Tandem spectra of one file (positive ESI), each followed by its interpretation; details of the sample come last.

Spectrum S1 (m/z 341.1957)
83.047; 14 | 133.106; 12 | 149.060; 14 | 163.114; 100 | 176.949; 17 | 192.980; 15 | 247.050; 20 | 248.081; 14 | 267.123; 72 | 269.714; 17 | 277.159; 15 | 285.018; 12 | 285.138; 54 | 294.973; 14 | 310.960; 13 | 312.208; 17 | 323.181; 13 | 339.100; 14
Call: No confident match or formula. Retention time: 347 s.

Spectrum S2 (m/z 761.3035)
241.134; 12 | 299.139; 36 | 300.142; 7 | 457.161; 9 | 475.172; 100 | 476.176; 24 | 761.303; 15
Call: Assigned ions: 475.172 C23H27N2O9+, 457.161 C23H25N2O8+, 299.139 C17H19N2O3+, 241.134 C15H17N2O+. Tentatively C=CC1=C(C)C(=Cc2[nH]c(Cc3[nH]c(C=C4NC(=O)C(C)=C4C=C)c(C)c3CCC(=O)O)c(CCC(=O)OC3C(O)OC(C(=O)O)C(O)C3O)c2C)NC1=O or a related isomer (C39H44N4O12, [M+H]+). Retention time: 351 s.
Candidates for C39H44N4O12 [M+H]+, with the chance of each: Bilirubin glucuronide, C=CC1=C(C)C(=Cc2[nH]c(Cc3[nH]c(C=C4NC(=O)C(C)=C4C=C)c(C)c3CCC(=O)O)c(CCC(=O)OC3OC(C(=O)O)C(O)C(O)C3O)c2C)NC1=O (0.22); mono(glucosyluronic acid)bilirubin, C=CC1=C(C)C(=Cc2[nH]c(Cc3[nH]c(C=C4NC(=O)C(C)=C4C=C)c(C)c3CCC(=O)OC3OC(C(=O)O)C(O)C(O)C3O)c(CCC(=O)O)c2C)NC1=O (0.13); C=CC1=C(C)C(=Cc2[nH]c(Cc3[nH]c(C=C4NC(=O)C(C)=C4C=C)c(C)c3CCC(=O)O)c(CCC(=O)OC3C(O)OC(C(=O)O)C(O)C3O)c2C)NC1=O (0.12); C=CC1=C(C)C(=Cc2[nH]c(Cc3[nH]c(C=C4NC(=O)C(C)=C4C=C)c(C)c3CCC(=O)OC3C(O)C(O)OC(C(=O)O)C3O)c(CCC(=O)O)c2C)NC1=O (0.04); C=CC1=C(C)C(=Cc2[nH]c(Cc3[nH]c(C=C4NC(=O)C(C)=C4C=C)c(C)c3CCC(=O)O)c(CCC(=O)OC3C(O)C(O)OC(C(=O)O)C3O)c2C)NC1=O (0.03); other (0.46)

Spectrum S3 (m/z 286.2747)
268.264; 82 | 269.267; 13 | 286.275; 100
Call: C17H36NO2+; most likely C17H35NO2 as [M+H]+. No structure assigned. A better scan would help confirm this. Retention time: 360 s.

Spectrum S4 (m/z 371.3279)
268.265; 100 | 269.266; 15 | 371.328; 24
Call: Formula candidates: C21H43N2O3+ 0.11. Retention time: 374 s.

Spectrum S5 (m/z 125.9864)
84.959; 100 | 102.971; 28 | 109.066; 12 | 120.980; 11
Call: Likely calcium adduct ion: CaC3H4NO2+. Retention time: 376 s.

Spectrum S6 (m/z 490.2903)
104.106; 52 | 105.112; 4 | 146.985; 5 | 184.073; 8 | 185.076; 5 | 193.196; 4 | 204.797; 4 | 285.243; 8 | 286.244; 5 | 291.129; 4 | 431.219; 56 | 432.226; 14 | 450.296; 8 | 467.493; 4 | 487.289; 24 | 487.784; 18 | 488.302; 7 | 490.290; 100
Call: Tentatively the lipid LPC 14:0 (C22H46NO7P, [M+Na]+). Retention time: 382 s.

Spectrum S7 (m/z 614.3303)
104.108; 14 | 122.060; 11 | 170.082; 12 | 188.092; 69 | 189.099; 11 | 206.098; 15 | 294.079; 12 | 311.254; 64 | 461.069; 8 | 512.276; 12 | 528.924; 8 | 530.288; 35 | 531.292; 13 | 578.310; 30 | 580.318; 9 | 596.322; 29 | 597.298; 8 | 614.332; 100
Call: Losses from the precursor: 2 H2O to 578.310. Retention time: 382 s.

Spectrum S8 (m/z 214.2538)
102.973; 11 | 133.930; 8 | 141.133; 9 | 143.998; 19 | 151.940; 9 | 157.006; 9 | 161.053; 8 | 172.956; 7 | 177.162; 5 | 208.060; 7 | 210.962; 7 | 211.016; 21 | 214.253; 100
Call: Best ion formula, uncertain: C14H32N+. A better scan would help confirm this. Retention time: 385 s.

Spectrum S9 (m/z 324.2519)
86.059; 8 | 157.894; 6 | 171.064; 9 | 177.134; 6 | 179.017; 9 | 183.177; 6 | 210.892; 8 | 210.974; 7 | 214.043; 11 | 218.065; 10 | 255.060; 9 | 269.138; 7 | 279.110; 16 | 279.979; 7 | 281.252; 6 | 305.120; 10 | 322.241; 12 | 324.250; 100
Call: The ion is C17H35NNaO3+. Another ion of the same compound would help confirm this. Retention time: 389 s.

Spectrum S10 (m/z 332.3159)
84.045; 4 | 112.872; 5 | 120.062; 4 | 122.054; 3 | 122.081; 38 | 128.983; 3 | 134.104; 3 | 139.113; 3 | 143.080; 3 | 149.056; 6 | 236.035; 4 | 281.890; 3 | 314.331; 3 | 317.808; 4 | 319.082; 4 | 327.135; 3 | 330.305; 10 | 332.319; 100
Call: By mass alone: 122.081 C4H12NO3+, 84.045 C4H6NO+. Retention time: 401 s.

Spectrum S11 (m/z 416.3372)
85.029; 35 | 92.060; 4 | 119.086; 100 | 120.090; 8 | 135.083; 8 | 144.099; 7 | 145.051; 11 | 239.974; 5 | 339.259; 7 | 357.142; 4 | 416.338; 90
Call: Formula candidates: C23H46NO5+ 0.17. By mass alone: 145.051 C7H5N4+, 119.086 C9H11+, 85.029 C4H5O2+. Retention time: 401 s.

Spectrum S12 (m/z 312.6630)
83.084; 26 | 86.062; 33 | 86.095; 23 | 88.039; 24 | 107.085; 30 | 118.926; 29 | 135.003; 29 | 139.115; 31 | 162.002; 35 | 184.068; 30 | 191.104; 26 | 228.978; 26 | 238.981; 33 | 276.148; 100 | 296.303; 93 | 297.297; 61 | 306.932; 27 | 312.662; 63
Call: By mass alone: 107.085 C8H11+, 88.039 C3H6NO2+. Retention time: 402 s.

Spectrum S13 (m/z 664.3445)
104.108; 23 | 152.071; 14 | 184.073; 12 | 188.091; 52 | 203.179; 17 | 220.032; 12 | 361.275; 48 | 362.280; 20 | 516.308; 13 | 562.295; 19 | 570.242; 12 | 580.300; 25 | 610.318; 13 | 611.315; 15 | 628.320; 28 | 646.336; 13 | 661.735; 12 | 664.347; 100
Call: Losses from the precursor: H2O to 646.336. By mass alone: 152.071 C8H10NO2+. Retention time: 403 s.

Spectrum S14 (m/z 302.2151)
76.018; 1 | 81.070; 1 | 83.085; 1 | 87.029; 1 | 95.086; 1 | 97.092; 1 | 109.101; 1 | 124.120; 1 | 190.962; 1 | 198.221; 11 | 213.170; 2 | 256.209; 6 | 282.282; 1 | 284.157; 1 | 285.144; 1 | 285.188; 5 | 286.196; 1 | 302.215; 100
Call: Main product ions: 256.209 C15H30NS+, 198.221 C13H28N+. Tentatively 2-dodecyl-1,3-thiazolidine-4-carboxylic acid, CCCCCCCCCCCCC1NC(C(=O)O)CS1 or a related isomer (C16H31NO2S, [M+H]+). Retention time: 406 s.
Candidates for C16H31NO2S [M+H]+, with the chance of each: 2-dodecyl-1,3-thiazolidine-4-carboxylic acid, CCCCCCCCCCCCC1NC(C(=O)O)CS1 (0.29); other (0.71)

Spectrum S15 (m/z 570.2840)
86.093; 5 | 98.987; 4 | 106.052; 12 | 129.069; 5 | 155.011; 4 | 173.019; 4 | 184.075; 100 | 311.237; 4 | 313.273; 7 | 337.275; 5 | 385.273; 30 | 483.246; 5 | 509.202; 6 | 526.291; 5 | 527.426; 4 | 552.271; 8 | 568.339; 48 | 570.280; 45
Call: Best ion formula, uncertain: C28H45NO9P+. A better scan would help confirm this. Retention time: 414 s.

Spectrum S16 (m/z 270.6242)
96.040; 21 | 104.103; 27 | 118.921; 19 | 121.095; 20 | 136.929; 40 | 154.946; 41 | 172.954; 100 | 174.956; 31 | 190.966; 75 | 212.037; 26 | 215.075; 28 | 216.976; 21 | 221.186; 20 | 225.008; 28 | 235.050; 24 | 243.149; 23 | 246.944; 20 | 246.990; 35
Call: Likely inorganic or metal-containing ion. A better scan would help confirm this. Retention time: 414 s.

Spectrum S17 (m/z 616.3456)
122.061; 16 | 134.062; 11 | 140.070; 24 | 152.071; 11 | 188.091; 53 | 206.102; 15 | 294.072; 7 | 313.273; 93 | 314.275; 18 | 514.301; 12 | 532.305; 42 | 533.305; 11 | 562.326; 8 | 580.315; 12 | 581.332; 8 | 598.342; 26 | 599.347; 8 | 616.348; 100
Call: Fragment formulas: 532.305 C26H47NO8P+, 313.273 C19H37O3+, 188.091 C8H14NO4+. C27H55NO12P+; most likely C27H54NO12P as [M+H]+. No structure assigned. Retention time: 417 s.
Candidates for C27H54NO12P [M+H]+, with the chance of each: CCCCCCCCCCCCCCCC(=O)OCC(O)COP(=O)(O)OCCNCC1(O)OCC(O)C(O)C1O (0.21); CCCCCCCCCCCCCCCC(=O)OC(CO)COP(=O)(O)OCCNCC1(O)OCC(O)C(O)C1O (0.12); other (0.67)

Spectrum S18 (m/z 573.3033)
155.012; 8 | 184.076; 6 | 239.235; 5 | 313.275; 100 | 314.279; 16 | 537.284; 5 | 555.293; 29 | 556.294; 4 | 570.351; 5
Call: Peaks explained: 555.293 C25H48O11P+, 313.275 C19H37O3+. Probably LPI 16:0, C25H49O12P, as [M+H]+. Retention time: 422 s.

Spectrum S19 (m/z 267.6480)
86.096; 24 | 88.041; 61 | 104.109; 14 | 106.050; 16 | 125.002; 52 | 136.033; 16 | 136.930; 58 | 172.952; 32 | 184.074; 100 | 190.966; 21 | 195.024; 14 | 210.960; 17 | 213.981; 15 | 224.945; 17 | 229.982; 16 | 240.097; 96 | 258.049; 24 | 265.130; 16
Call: Unassigned. Retention time: 426 s.

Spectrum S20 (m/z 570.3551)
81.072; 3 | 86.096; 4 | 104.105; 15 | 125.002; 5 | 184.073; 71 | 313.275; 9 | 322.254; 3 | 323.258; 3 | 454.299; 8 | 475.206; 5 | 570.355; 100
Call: C30H53NO7P+; most likely C30H52NO7P as [M+H]+. No structure assigned. Retention time: 432 s.

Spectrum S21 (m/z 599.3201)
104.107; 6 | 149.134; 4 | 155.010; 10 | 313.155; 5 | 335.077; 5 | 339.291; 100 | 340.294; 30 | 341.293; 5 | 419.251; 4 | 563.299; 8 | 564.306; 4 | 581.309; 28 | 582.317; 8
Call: Probably LPI 18:1, C27H51O12P, as [M+H]+. A better scan would help confirm this. Retention time: 438 s.

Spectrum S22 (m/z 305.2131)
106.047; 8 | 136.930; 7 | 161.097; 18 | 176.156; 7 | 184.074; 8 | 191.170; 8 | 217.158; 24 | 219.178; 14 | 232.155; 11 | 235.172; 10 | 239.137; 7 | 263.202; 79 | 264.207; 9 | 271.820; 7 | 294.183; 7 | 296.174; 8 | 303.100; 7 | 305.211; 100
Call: Losses from the precursor: C2H2O to 263.202. Retention time: 440 s.

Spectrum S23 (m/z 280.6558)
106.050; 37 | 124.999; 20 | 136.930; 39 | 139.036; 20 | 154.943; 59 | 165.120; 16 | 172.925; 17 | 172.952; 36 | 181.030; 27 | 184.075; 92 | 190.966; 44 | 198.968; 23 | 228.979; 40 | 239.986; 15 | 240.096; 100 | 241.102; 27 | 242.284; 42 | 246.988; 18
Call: Likely inorganic or metal-containing ion. A better scan would help confirm this. Retention time: 441 s.

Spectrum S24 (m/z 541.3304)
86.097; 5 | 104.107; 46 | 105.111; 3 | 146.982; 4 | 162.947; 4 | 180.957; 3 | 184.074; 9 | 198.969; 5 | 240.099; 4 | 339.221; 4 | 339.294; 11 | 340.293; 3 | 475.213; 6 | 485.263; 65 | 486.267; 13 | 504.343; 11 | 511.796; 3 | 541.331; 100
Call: By mass alone: 104.107 C5H14NO+, 86.097 C5H12N+. Possible markers: 104.107 (choline). Retention time: 449 s.

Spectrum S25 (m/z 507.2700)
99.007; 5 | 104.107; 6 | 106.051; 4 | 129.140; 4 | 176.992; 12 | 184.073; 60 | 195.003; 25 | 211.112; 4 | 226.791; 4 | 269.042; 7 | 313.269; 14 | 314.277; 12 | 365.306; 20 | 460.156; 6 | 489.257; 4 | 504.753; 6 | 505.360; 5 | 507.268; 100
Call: By mass alone: 104.107 C5H14NO+, 99.007 C4H3O3+. Retention time: 453 s.

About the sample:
Sample origin: Mus musculus
Acquired on: maXis
Material: fetal intestine
Treatment: saline, Streptococcus
Project: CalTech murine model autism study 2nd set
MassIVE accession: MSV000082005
